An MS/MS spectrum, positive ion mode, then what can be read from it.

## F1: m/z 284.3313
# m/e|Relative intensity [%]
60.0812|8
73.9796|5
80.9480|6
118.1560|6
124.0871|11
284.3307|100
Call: Composition C19H42N+; not identified further. Retention time: 357 s.

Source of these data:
Instrument: Q Exactive
Study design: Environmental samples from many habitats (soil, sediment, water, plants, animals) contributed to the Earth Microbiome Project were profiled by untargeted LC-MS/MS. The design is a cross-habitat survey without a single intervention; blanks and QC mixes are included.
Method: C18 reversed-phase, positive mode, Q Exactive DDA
Run type: blank
Study: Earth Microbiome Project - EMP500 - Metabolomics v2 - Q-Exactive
